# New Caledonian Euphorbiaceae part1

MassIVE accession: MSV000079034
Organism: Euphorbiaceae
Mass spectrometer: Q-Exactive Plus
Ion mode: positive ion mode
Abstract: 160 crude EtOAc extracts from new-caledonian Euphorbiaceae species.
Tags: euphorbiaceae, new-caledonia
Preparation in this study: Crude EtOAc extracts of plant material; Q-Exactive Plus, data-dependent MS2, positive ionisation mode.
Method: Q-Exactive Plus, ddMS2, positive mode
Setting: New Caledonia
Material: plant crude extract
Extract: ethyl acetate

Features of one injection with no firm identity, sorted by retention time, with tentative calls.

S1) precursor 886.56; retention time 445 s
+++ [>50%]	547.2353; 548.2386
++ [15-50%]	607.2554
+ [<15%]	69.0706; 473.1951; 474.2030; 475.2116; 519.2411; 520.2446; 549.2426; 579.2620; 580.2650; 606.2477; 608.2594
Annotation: Tentatively Pheophytin-b, C=Cc1c(C)c2cc3nc(c4c5[nH]c(cc6nc(cc1[nH]2)C(C=O)=C6CC)c(C)c5C(=O)C4C(=O)OC)C(CCC(=O)OCC=C(C)CCCC(C)CCCC(C)CCCC(C)C)C3C or a related isomer (C55H72N4O6, [M+H]+). Likely class: Tetrapyrroles and derivatives. The selected precursor is its M+1 isotope peak. Estimated probability 0.52.

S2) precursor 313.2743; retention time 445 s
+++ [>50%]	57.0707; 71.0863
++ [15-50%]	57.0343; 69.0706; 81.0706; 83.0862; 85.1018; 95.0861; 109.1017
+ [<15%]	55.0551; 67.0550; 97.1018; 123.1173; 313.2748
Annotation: Fragments with one fitting formula: 95.0861 C7H11+, 85.1018 C6H13+, 71.0863 C5H11+.

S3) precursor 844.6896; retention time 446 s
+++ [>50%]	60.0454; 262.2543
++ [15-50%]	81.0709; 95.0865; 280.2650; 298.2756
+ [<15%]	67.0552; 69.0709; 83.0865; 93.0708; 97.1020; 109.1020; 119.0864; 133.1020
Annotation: Fragments with one fitting formula: 109.1020 C8H13+.

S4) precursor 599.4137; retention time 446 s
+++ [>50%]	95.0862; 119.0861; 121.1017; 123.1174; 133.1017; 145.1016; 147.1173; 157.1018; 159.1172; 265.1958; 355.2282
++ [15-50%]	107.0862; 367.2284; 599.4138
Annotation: Fragments with one fitting formula: 157.1018 C12H13+, 123.1174 C9H15+, 119.0861 C9H11+.

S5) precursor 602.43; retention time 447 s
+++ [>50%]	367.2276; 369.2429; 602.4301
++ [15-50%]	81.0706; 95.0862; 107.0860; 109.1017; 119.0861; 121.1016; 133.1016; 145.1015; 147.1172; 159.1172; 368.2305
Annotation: Fragments with one fitting formula: 109.1017 C8H13+, 107.0860 C8H11+, 95.0862 C7H11+.

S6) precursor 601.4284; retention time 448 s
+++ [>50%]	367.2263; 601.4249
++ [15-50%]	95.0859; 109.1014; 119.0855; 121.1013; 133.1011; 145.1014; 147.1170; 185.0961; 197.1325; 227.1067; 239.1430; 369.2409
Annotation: Fragments with one fitting formula: 119.0855 C9H11+, 109.1014 C8H13+, 95.0859 C7H11+.

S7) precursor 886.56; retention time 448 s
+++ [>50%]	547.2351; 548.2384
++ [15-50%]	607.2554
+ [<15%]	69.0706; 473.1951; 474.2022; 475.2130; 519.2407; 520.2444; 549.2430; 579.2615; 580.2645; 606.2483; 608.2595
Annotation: Tentatively Pheophytin-b, C=Cc1c(C)c2cc3nc(c4c5[nH]c(cc6nc(cc1[nH]2)C(C=O)=C6CC)c(C)c5C(=O)C4C(=O)OC)C(CCC(=O)OCC=C(C)CCCC(C)CCCC(C)CCCC(C)C)C3C or a related isomer (C55H72N4O6, [M+H]+). The selected precursor is its M+1 isotope peak. Estimated probability 0.55.

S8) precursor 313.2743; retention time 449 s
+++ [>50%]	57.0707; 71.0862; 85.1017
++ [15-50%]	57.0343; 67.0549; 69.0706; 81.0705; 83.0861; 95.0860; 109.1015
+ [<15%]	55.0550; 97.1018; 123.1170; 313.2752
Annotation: Fragments with one fitting formula: 95.0860 C7H11+, 85.1017 C6H13+, 71.0862 C5H11+.

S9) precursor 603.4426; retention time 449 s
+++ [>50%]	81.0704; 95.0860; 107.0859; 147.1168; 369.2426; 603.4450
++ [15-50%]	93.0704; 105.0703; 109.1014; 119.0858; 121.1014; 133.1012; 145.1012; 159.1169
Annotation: Fragments with one fitting formula: 107.0859 C8H11+, 95.0860 C7H11+, 81.0704 C6H9+.

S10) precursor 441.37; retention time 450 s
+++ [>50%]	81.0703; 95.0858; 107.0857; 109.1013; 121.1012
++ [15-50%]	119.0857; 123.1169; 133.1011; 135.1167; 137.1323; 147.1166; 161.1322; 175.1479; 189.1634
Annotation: Fragments with one fitting formula: 109.1013 C8H13+, 107.0857 C8H11+, 95.0858 C7H11+.

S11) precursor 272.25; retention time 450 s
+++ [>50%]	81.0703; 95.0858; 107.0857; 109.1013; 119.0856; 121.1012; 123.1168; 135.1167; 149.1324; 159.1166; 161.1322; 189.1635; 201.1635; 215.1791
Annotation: Unknown.

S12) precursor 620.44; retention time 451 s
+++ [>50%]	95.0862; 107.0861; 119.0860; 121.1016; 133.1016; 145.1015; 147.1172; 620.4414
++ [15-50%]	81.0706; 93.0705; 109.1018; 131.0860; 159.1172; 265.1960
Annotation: Fragments with one fitting formula: 119.0860 C9H11+, 107.0861 C8H11+, 95.0862 C7H11+.

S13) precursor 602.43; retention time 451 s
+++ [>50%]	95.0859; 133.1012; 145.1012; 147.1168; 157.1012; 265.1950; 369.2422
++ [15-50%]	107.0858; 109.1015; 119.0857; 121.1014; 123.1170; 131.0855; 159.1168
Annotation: Fragments with one fitting formula: 157.1012 C12H13+, 107.0858 C8H11+, 95.0859 C7H11+.

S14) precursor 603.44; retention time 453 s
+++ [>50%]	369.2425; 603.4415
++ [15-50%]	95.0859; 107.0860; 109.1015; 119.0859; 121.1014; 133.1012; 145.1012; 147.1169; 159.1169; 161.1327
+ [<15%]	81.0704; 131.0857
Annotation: Fragments with one fitting formula: 119.0859 C9H11+, 107.0860 C8H11+, 95.0859 C7H11+.

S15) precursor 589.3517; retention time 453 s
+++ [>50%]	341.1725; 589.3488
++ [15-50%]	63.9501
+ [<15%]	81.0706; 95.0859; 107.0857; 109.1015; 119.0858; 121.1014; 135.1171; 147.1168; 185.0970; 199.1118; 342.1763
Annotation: Fragments with one fitting formula: 107.0857 C8H11+, 95.0859 C7H11+, 81.0706 C6H9+.
